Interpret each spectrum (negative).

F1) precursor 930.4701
strong (>30%): 71.0139 [C3H3O2-] 207.1022 [C12H15O3-] 225.1130 [C12H17O4-] 397.1357 [C15H25O12-]
medium (5-30%): 211.1334 [C12H19O3-] 209.1189 [C12H17O3-] 398.1363 101.0243 [C4H5O3-] 105.0194 [C3H5O4-] 580.9879
Annotation?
Ion formula probably C45H72NO19-. Estimated probability 0.61. CE 27.5.

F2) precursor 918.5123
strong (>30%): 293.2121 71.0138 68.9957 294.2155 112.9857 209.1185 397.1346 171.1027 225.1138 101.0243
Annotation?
Small ions: 171.1027 C9H15O3-, 101.0243 C4H5O3-, 71.0138 C3H3O2-. CE 27.5.

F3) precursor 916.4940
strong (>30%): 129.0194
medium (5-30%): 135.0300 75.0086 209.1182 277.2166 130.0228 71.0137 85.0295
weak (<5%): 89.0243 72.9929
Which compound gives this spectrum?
Small ions: 129.0194 C5H5O4-, 85.0295 C4H5O2-, 75.0086 C2H3O3-, 71.0137 C3H3O2-. CE 27.5.

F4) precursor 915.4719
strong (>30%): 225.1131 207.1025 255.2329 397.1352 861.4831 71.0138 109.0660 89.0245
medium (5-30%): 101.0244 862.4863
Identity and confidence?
Small ions: 109.0660 C7H9O-, 101.0244 C4H5O3-, 89.0245 C3H5O3-, 71.0138 C3H3O2-. CE 27.5.

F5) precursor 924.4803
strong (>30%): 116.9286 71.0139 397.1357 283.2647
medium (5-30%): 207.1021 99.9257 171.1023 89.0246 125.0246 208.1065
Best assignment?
Small ions: 125.0246 C6H5O3-, 89.0246 C3H5O3-, 71.0139 C3H3O2-. CE 27.5.

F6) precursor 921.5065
strong (>30%): 207.1026 [C12H15O3-] 255.2330 [C16H31O2-] 861.4855 [C43H73O17- (loss of C2H4O2)] 397.1349 [C15H25O12-] 225.1133 [C12H17O4-] 109.0659 [C7H9O-]
medium (5-30%): 71.0138 [C3H3O2-] 101.0245 [C4H5O3-] 89.0243 [C3H5O3-] 862.4885
Which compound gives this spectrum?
Ion formula probably C45H77O19-. Estimated probability 0.59. CE 27.5.

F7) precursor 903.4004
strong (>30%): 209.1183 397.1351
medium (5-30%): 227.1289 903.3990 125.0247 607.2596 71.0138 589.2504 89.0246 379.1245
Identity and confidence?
Small ions: 125.0247 C6H5O3-, 89.0246 C3H5O3-, 71.0138 C3H3O2-. CE 27.5.

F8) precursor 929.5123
strong (>30%): 71.0138 [C3H3O2-] 207.1027 [C12H15O3-] 309.2068 [C18H29O4-] 197.1180 [C11H17O3-] 225.1130 [C12H17O4-]
medium (5-30%): 753.4083 [C39H61O14-] 109.0658 [C7H9O-] 253.0930 [C9H17O8-] 171.1028 [C9H15O3-] 163.1128 [C11H15O-]
Which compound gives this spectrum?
Ion formula probably C47H77O18-. Estimated probability 0.76. CE 27.5.

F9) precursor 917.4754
strong (>30%): 209.1182 [C12H17O3-] 309.2071 [C18H29O4-] 197.1183 [C11H17O3-] 397.1350 [C15H25O12-]
medium (5-30%): 71.0138 [C3H3O2-] 291.1964 [C18H27O3-] 227.1285 [C12H19O4-] 415.1457 [C15H27O13-] 89.0245 [C3H5O3-] 101.0245 [C4H5O3-]
Which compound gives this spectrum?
Ion formula probably C45H73O19-. Estimated probability 0.63. CE 27.5.

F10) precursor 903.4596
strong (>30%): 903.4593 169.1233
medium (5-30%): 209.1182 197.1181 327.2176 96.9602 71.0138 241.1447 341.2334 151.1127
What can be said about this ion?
Small ions: 169.1233 C10H17O2-, 151.1127 C10H15O-, 71.0138 C3H3O2-. CE 27.5.

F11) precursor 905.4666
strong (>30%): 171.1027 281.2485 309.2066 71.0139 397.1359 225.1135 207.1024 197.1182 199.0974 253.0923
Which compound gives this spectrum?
Small ions: 171.1027 C9H15O3-, 71.0139 C3H3O2-. CE 27.5.

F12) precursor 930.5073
strong (>30%): 277.2165 71.0138 [C3H3O2-] 197.1178 [C11H17O3-] 169.0141 [C7H5O5-] 209.1180 [C12H17O3-] 899.4643 [C45H71O18- (loss of CH5N)] 397.1356 [C15H25O12-] 125.0241 [C6H5O3-] 89.0242 [C3H5O3-] 88.9878 [C2HO4-]
What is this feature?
Ion formula probably C46H76NO18-. Estimated probability 0.58. CE 27.5.

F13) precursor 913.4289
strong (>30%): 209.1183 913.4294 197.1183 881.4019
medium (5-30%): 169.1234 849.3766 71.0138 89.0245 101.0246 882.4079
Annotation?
Mass differences fit CH4O to 881.4019. Small ions: 169.1234 C10H17O2-, 101.0246 C4H5O3-, 89.0245 C3H5O3-, 71.0138 C3H3O2-. CE 27.5.

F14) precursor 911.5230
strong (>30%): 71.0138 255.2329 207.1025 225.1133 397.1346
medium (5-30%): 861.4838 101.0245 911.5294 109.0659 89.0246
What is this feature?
Small ions: 109.0659 C7H9O-, 101.0245 C4H5O3-, 89.0246 C3H5O3-, 71.0138 C3H3O2-. CE 27.5.

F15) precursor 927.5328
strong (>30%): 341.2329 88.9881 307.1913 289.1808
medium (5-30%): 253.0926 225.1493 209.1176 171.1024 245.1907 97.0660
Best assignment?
Small ions: 97.0660 C6H9O-. CE 27.5.

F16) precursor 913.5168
strong (>30%): 327.2175 [C18H31O5-] 307.1915 [C18H27O4-] 289.1805 [C18H25O3-] 221.1184 [C13H17O3-] 293.2122 [C18H29O3-] 171.1027 [C9H15O3-] 253.0929 [C9H17O8-] 71.0137 [C3H3O2-]
medium (5-30%): 309.2072 [C18H29O4-] 101.0242 [C4H5O3-]
Best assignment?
A weak lead: MGDG 38:6;O7, C47H78O17, [M-H]-. Estimated probability 0.50. CE 27.5.

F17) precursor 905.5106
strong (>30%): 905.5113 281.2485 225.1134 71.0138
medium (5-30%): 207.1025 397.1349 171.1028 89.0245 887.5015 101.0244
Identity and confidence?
Mass differences fit H2O to 887.5015. Small ions: 171.1028 C9H15O3-, 101.0244 C4H5O3-, 89.0245 C3H5O3-, 71.0138 C3H3O2-. CE 27.5.

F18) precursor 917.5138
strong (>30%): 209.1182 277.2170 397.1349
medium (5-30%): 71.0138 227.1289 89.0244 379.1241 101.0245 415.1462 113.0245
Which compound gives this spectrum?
Small ions: 113.0245 C5H5O3-, 101.0245 C4H5O3-, 89.0244 C3H5O3-, 71.0138 C3H3O2-. CE 27.5.

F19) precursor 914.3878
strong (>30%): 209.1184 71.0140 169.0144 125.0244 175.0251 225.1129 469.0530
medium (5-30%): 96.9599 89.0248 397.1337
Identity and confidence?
Small ions: 125.0244 C6H5O3-, 89.0248 C3H5O3-, 71.0140 C3H3O2-. CE 27.5.

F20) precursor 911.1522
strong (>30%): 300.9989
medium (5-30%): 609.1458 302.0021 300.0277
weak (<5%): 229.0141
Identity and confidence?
Ion formula probably C41H35O24-. Estimated probability 0.51. CE 27.5.

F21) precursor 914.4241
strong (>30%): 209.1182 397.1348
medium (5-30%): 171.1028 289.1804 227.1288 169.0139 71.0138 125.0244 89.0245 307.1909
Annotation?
Small ions: 171.1028 C9H15O3-, 125.0244 C6H5O3-, 89.0245 C3H5O3-, 71.0138 C3H3O2-. CE 27.5.

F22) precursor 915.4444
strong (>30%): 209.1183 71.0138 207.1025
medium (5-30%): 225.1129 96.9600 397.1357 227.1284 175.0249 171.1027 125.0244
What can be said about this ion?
Small ions: 171.1027 C9H15O3-, 125.0244 C6H5O3-, 71.0138 C3H3O2-. CE 27.5.

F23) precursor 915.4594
strong (>30%): 209.1182 [C12H17O3-] 397.1350 [C15H25O12-] 207.1026 [C12H15O3-] 309.2070 [C18H29O4-] 307.1914 [C18H27O4-]
medium (5-30%): 289.1808 [C18H25O3-] 71.0138 [C3H3O2-] 915.4604 [C45H71O19- (precursor)] 225.1131 [C12H17O4-] 89.0245 [C3H5O3-]
What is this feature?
Ion formula probably C45H71O19-. Estimated probability 0.59. CE 27.5.

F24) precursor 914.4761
strong (>30%): 209.1183 [C12H17O3-] 277.2167 71.0139 [C3H3O2-] 397.1353 [C15H25O12-] 293.2121 [C18H29O3-] 207.1038 [C12H15O3-] 125.0243 [C6H5O3-] 278.2197 171.1026 [C9H15O3-] 255.2339 [C16H31O2-]
What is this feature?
Ion formula probably C45H72NO18-. Estimated probability 0.59. CE 27.5.

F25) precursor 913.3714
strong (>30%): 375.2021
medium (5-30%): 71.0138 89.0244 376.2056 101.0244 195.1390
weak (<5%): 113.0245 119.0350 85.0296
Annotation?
Small ions: 101.0244 C4H5O3-, 89.0244 C3H5O3-, 71.0138 C3H3O2-. CE 27.5.

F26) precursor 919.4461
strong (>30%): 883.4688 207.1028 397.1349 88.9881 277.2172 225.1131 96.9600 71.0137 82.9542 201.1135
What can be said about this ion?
Mass differences fit HCl to 883.4688. Small ions: 71.0137 C3H3O2-. CE 27.5.

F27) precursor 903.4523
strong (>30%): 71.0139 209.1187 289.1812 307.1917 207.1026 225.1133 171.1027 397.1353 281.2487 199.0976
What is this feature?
Small ions: 171.1027 C9H15O3-, 71.0139 C3H3O2-. CE 27.5.

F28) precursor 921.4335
strong (>30%): 413.2179 [C21H33O8-] 71.0138 [C3H3O2-] 371.2075 [C19H31O7-] 101.0245 [C4H5O3-] 353.1967 [C19H29O6-]
medium (5-30%): 113.0245 [C5H5O3-] 331.1760 [C16H27O7-] 85.0295 [C4H5O2-] 73.0295 [C3H5O2-] 161.0458 [C6H9O5-]
Best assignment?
Ion formula probably C43H69O21-. Likely class: Steroids and steroid derivatives. Estimated probability 0.87. CE 27.5.

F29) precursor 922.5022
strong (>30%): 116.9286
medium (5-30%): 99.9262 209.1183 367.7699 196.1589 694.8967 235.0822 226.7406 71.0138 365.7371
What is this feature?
Ion formula probably C44H76NO19-. Some main peaks are unassigned, so the spectrum may be mixed. CE 27.5.

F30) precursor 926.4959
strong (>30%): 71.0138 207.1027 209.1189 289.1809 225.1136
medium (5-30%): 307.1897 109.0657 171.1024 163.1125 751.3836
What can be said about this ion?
Small ions: 109.0657 C7H9O-, 71.0138 C3H3O2-. CE 27.5.

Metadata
Species named by the depositors: Toxicodendron succedaneum
Mass spectrometer: Q Exactive
Data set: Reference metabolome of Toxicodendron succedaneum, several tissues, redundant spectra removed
